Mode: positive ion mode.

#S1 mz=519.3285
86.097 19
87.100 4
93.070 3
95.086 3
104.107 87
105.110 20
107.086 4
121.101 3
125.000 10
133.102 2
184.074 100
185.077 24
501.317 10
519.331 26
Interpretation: Precursor loses H2O to 501.317. Formula candidates: C23H47ClF3N4O3+, score 0.73. Top candidate: [M+H]+ of C23H46ClF3N4O3. Assuming C23H47ClF3N4O3+: fragment formulas: 501.317 C23H45ClF3N4O2+, 184.074 C6H15ClNO3+, 125.000 C3H6ClO3+, 104.107 C5H14NO+, 86.097 C5H12N+. Observed at 9.6 min.

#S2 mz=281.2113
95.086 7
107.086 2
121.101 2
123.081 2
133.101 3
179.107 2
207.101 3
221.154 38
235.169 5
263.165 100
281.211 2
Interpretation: Ion formula C17H29O3+; adduct and structure open. Much of the strong signal is not assigned to this ion. Observed at 9.7 min.

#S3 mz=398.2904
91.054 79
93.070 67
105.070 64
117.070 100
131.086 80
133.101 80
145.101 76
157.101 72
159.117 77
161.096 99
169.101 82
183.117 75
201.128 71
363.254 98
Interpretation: Likely formula C22H36O5 ([M+NH4]+, ion C22H40NO5+). Observed at 9.7 min.
Assigned peaks: 91.054 = C7H7+ | 93.070 = C7H9+ | 105.070 = C8H9+ | 117.070 = C9H9+ | 131.086 = C10H11+ | 133.101 = C10H13+ | 145.101 = C11H13+ | 157.101 = C12H13+ | 159.117 = C12H15+ | 161.096 = C11H13O+ | 169.101 = C13H13+ | 183.117 = C14H15+ | 201.128 = C14H17O+ (C8H23NO4 lost) | 363.254 = C22H35O4+ (H2O + NH3 lost)

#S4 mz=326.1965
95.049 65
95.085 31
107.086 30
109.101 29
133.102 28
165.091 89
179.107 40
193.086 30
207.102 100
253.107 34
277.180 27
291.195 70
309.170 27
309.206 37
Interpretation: Likely formula C17H24O5 ([M+NH4]+, ion C17H28NO5+). Observed at 9.8 min.
Assigned peaks: 95.049 = C6H7O+ | 95.085 = C7H11+ | 107.086 = C8H11+ | 109.101 = C8H13+ | 133.102 = C10H13+ (C7H15NO5 lost) | 165.091 = C10H13O2+ (C7H15NO3 lost) | 179.107 = C11H15O2+ (C6H13NO3 lost) | 193.086 = C11H13O3+ (C6H15NO2 lost) | 207.102 = C12H15O3+ (C5H13NO2 lost) | 253.107 = C13H17O5+ (C4H11N lost) | 309.170 = C17H25O5+ (NH3 lost)

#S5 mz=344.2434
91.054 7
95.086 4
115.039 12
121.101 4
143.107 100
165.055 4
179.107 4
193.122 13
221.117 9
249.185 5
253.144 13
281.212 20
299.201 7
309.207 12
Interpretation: Ion formula probably C18H34NO5+. Observed at 9.8 min.
Assigned peaks: 91.054 = C7H7+ | 95.086 = C7H11+ | 115.039 = C5H7O3+ | 121.101 = C9H13+ | 143.107 = C8H15O2+ | 179.107 = C11H15O2+ (C7H19NO3 lost) | 249.185 = C16H25O2+ (C2H9NO3 lost) | 281.212 = C17H29O3+ (CH5NO2 lost) | 309.207 = C18H29O4+ (H2O + NH3 lost)

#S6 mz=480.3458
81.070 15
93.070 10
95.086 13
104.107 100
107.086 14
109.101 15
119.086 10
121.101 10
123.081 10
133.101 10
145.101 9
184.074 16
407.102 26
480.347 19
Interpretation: Likely the lipid LPC O-16:1 (C24H50NO6P, [M+H]+). Observed at 9.8 min.
Assigned peaks: 81.070 = C6H9+ | 93.070 = C7H9+ | 95.086 = C7H11+ | 104.107 = C5H14NO+ | 107.086 = C8H11+ | 109.101 = C8H13+ | 119.086 = C9H11+ | 121.101 = C9H13+ | 123.081 = C8H11O+ | 133.101 = C10H13+ | 145.101 = C11H13+ | 184.074 = C5H15NO4P+ | 480.347 = precursor

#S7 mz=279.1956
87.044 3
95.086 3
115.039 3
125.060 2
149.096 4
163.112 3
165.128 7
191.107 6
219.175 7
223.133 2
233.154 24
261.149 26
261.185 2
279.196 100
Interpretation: Ion formula C17H27O3+; adduct and structure open. Observed at 9.8 min.
Assigned peaks: 87.044 = C4H7O2+ (C13H20O lost) | 95.086 = C7H11+ (C10H16O3 lost) | 115.039 = C5H7O3+ (C12H20 lost) | 125.060 = C7H9O2+ (C10H18O lost) | 149.096 = C10H13O+ (C7H14O2 lost) | 163.112 = C11H15O+ (C6H12O2 lost) | 165.128 = C11H17O+ (C6H10O2 lost) | 191.107 = C12H15O2+ (C5H12O lost) | 219.175 = C15H23O+ (C2H4O2 lost) | 223.133 = C13H19O3+ (C4H8 lost) | 233.154 = C15H21O2+ (C2H6O lost) | 261.185 = C17H25O2+ (H2O lost) | 279.196 = precursor

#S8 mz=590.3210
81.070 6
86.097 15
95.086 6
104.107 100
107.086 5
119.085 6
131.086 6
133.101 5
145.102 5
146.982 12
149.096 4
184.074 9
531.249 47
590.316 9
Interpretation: Tentatively the lipid LPC 22:6 (C30H50NO7P, [M+Na]+). Observed at 9.8 min.
Assigned peaks: 81.070 = C6H9+ | 86.097 = C5H12N+ | 95.086 = C7H11+ | 104.107 = C5H14NO+ | 107.086 = C8H11+ | 119.085 = C9H11+ | 131.086 = C10H11+ | 133.101 = C10H13+ | 145.102 = C11H13+ | 146.982 = C2H5NaO4P+ | 149.096 = C10H13O+ | 531.249 = C27H41NaO7P+ (C3H9N lost) | 590.316 = precursor

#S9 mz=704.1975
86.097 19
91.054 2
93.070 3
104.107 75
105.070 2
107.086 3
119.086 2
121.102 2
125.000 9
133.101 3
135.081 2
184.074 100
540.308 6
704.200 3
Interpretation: Formula candidates: C36H34NO14+, score 0.53. Assuming C36H34NO14+: main product ions: 104.107 C5H14NO+, 86.097 C5H12N+. Observed at 9.9 min.

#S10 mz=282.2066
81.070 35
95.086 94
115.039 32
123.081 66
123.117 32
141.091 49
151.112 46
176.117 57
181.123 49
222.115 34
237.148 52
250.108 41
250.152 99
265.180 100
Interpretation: Ion formula probably C16H28NO3+. Observed at 9.9 min.
Assigned peaks: 81.070 = C6H9+ | 95.086 = C7H11+ (C9H17NO3 lost) | 115.039 = C5H7O3+ (C11H21N lost) | 123.081 = C8H11O+ (C8H17NO2 lost) | 123.117 = C9H15+ (C7H13NO3 lost) | 141.091 = C8H13O2+ (C8H15NO lost) | 151.112 = C10H15O+ (C6H13NO2 lost) | 181.123 = C11H17O2+ (C5H11NO lost) | 237.148 = C14H21O3+ (C2H7N lost) | 265.180 = C16H25O3+ (NH3 lost)

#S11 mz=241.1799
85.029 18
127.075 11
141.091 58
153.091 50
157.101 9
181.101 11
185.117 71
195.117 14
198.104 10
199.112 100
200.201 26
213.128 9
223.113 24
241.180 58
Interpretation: Likely formula C14H24O3 ([M+H]+, ion C14H25O3+). Observed at 10.0 min.
Assigned peaks: 85.029 = C4H5O2+ (C10H20O lost) | 127.075 = C7H11O2+ (C7H14O lost) | 141.091 = C8H13O2+ (C6H12O lost) | 153.091 = C9H13O2+ (C5H12O lost) | 157.101 = C12H13+ (C2H12O3 lost) | 185.117 = C10H17O3+ (C4H8 lost) | 241.180 = precursor

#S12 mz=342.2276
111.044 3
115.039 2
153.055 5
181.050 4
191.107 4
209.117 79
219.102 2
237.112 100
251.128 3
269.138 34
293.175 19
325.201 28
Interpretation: Likely formula C18H28O5 ([M+NH4]+, ion C18H32NO5+). Observed at 10.0 min.
Assigned peaks: 153.055 = C8H9O3+ (C10H23NO2 lost) | 209.117 = C12H17O3+ (C6H15NO2 lost) | 269.138 = C14H21O5+ (C4H11N lost) | 293.175 = C17H25O4+ (CH7NO lost) | 325.201 = C18H29O5+ (NH3 lost)

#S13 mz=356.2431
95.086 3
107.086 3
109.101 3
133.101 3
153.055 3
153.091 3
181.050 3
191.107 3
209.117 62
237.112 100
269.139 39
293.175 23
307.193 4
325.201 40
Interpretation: Ion formula probably C19H34NO5+. Another ion of the same compound would help confirm this. Observed at 10.0 min.
Assigned peaks: 209.117 = C12H17O3+ (C7H17NO2 lost) | 269.139 = C14H21O5+ (C5H13N lost) | 293.175 = C17H25O4+ (C2H9NO lost) | 325.201 = C18H29O5+ (CH5N lost)

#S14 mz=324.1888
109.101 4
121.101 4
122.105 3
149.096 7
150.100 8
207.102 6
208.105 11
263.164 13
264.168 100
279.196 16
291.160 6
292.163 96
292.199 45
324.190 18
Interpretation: Ion formula C18H27O5+; adduct and structure open. The selected precursor is its M+1 isotope peak. Observed at 10.0 min.

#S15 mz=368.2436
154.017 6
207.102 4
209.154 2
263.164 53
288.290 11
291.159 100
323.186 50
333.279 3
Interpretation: Likely formula C20H30O5 ([M+NH4]+, ion C20H34NO5+). Observed at 10.1 min.
Assigned peaks: 207.102 = C12H15O3+ (C8H19NO2 lost) | 263.164 = C16H23O3+ (C4H11NO2 lost) | 291.159 = C17H23O4+ (C3H11NO lost) | 323.186 = C18H27O5+ (C2H7N lost)

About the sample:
Source given for the study: Ocean Environmental Samples
MS platform: Q Exactive
Study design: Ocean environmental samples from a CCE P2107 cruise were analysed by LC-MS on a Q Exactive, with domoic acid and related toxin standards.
This injection: method: Q Exactive; setting: ocean, CCE P2107 cruise
Dataset: 220420 CCEP2107JA EnvMetabOrbi
Keywords: Ocean
Repository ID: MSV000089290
